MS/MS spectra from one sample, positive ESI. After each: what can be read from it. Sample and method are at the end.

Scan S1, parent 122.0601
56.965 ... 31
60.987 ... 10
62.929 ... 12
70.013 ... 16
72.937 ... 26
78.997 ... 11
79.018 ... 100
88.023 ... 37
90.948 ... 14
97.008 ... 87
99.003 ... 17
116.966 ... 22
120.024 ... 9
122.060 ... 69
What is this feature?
Ion formula probably C7H8NO+. tR 191 s.

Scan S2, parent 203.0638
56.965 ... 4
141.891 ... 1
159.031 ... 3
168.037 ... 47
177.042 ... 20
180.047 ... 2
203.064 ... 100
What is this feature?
Ion formula probably C11H11N2S+. A better scan would help confirm this. tR 193 s.

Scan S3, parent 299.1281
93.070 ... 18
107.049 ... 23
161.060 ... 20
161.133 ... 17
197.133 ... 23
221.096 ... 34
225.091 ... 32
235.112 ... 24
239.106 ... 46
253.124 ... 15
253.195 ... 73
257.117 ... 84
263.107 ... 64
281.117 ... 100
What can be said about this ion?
Tentatively the lipid FA 18:9;O2 (C18H18O4, [M+H]+). Confidence 0.53. tR 196 s.
Peaks:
- 93.070 = C7H9+
- 107.049 = C7H7O+ loss of C11H12O3
- 161.060 = C10H9O2+ loss of C8H10O2
- 197.133 = C15H17+ loss of C3H2O4
- 221.096 = C16H13O+ loss of C2H6O3
- 225.091 = C15H13O2+ loss of C3H6O2
- 235.112 = C17H15O+ loss of CH2O2 + H2O
- 239.106 = C16H15O2+ loss of C2H4O2
- 257.117 = C16H17O3+ loss of C2H2O
- 263.107 = C18H15O2+ loss of 2 H2O
- 281.117 = C18H17O3+ loss of H2O

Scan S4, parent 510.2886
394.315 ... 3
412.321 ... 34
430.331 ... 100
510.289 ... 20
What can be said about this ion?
Ion formula probably C27H44NO6S+. Class: Steroids and steroid derivatives. Confidence 0.69. tR 197 s.
Peaks:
- 412.321 = C27H42NO2+ loss of H2O4S
- 430.331 = C27H44NO3+ loss of SO3
- 510.289 = C27H44NO6S+ precursor

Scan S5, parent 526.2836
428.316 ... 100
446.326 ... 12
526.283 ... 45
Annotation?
Ion formula probably C27H44NO7S+. Confidence 0.81. tR 198 s.
Peaks:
- 428.316 = C27H42NO3+ loss of H2O4S
- 526.283 = C27H44NO7S+ precursor

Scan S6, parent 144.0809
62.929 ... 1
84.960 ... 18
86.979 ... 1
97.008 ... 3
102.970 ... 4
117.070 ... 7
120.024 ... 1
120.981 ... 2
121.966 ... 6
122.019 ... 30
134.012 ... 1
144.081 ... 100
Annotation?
Ion formula C10H10N+; adduct and structure open. Another ion of the same compound would help confirm this. tR 199 s.

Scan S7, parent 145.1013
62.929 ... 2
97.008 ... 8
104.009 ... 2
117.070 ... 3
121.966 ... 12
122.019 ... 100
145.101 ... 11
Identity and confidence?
Ion formula C11H13+; adduct and structure open. A better scan would help confirm this. Much of the strong signal is not assigned to this ion. tR 201 s.

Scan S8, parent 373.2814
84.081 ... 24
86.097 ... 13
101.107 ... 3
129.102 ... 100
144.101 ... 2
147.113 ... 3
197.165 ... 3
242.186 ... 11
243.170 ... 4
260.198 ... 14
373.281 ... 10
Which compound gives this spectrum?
Tentatively Lys-Ile-Leu, CCC(C)C(NC(=O)C(N)CCCCN)C(=O)NC(CC(C)C)C(=O)O or a related isomer (C18H36N4O4, [M+H]+). Class: Polypeptides. Confidence 0.52. tR 201 s.
Peaks:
- 84.081 = C5H10N+
- 86.097 = C5H12N+
- 129.102 = C6H13N2O+
- 242.186 = C12H24N3O2+ loss of C6H13NO2
- 243.170 = C12H23N2O3+ loss of C6H14N2O
- 260.198 = C12H26N3O3+ loss of C6H11NO
- 373.281 = C18H37N4O4+ precursor

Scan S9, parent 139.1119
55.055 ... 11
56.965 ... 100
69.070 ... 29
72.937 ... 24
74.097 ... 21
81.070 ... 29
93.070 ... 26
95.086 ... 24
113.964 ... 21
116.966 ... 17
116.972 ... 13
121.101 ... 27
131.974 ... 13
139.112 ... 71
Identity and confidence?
Ion formula C9H15O+; adduct and structure open. tR 201 s.

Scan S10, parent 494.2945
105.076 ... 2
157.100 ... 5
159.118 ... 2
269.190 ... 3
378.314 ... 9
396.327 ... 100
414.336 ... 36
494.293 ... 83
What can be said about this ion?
C27H44NO5S+; most likely C27H43NO5S as [M+H]+. No structure assigned. Class: Steroids and steroid derivatives. Confidence 0.86. tR 212 s.
Peaks:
- 157.100 = C12H13+
- 396.327 = C27H42NO+ loss of H2O4S
- 414.336 = C27H44NO2+ loss of SO3
- 494.293 = C27H44NO5S+ precursor
Ranked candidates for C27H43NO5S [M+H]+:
- 14% CC1CCC2(NC1)OC1CC3C4CC=C5CC(OS(=O)(=O)O)CCC5(C)C4CCC3(C)C1C2C (in silico)
- 86% not listed

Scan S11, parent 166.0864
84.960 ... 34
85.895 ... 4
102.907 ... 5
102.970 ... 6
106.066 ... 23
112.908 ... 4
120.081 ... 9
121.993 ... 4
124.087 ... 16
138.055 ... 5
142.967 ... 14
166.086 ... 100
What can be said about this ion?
Ion formula C9H12NO2+; adduct and structure open. A better scan would help confirm this. tR 212 s.

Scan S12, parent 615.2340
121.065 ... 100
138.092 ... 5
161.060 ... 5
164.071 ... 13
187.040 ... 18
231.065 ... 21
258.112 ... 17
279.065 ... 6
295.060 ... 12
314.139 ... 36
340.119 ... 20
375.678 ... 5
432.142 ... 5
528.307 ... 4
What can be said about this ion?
By mass alone: 121.065 C8H9O+. Formula candidates: C34H35N2O9+ 0.33. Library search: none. tR 216 s.

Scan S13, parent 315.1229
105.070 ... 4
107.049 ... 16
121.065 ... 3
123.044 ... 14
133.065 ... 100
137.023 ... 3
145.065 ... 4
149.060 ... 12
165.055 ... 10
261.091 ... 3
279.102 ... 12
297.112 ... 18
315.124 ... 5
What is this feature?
Tentatively 6-Hydroxyenterolactone, O=C1OCC(Cc2cccc(O)c2)C1Cc1cc(O)ccc1O or a related isomer (C18H18O5, [M+H]+). Class: Furanoid lignans. Confidence 0.52. tR 217 s.
Peaks:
- 105.070 = C8H9+
- 107.049 = C7H7O+
- 123.044 = C7H7O2+ loss of C11H12O3
- 133.065 = C9H9O+ loss of C9H10O4
- 145.065 = C10H9O+ loss of C8H10O4
- 149.060 = C9H9O2+ loss of C9H10O3
- 165.055 = C9H9O3+ loss of C9H10O2
- 279.102 = C18H15O3+ loss of 2 H2O
- 297.112 = C18H17O4+ loss of H2O
- 315.124 = C18H19O5+ precursor
Ranked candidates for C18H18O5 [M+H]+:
- 26% 5-Hydroxyenterolactone, O=C1OCC(Cc2cccc(O)c2)C1Cc1cc(O)cc(O)c1
- 10% 4'-Hydroxyenterolactone, O=C1OCC(Cc2ccc(O)c(O)c2)C1Cc1cccc(O)c1
- 8% 4-Hydroxyenterolactone, O=C1OCC(Cc2cccc(O)c2)C1Cc1ccc(O)c(O)c1
- 4% 6'-Hydroxyenterolactone, O=C1OCC(Cc2cc(O)ccc2O)C1Cc1cccc(O)c1
- 4% 6-Hydroxyenterolactone, O=C1OCC(Cc2cccc(O)c2)C1Cc1cc(O)ccc1O
- 48% not listed

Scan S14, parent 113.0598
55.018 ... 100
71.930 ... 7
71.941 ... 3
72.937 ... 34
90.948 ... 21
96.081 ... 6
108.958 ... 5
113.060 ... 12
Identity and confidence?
Ion formula C6H9O2+; adduct and structure open. A better scan would help confirm this. Confidence 0.97. tR 220 s.
Peaks:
- 55.018 = C3H3O+ loss of C3H6O
- 113.060 = C6H9O2+ precursor
Ranked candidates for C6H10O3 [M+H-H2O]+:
- 8% 2-hydroxypropyl prop-2-enoate, C=CC(=O)OCC(C)O
- 3% 3-hydroxypropyl prop-2-enoate, C=CC(=O)OCCCO
- 89% not listed

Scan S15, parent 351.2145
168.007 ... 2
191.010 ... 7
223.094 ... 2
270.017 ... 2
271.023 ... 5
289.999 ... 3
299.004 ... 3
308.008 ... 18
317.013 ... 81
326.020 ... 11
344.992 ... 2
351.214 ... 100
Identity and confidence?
Ion formula probably C18H32NaO5+. Another ion of the same compound would help confirm this. Much of the strong signal is not assigned to this ion. tR 231 s.

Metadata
Source given for the study: environmental samples
Mass spectrometer: Q Exactive
Preparation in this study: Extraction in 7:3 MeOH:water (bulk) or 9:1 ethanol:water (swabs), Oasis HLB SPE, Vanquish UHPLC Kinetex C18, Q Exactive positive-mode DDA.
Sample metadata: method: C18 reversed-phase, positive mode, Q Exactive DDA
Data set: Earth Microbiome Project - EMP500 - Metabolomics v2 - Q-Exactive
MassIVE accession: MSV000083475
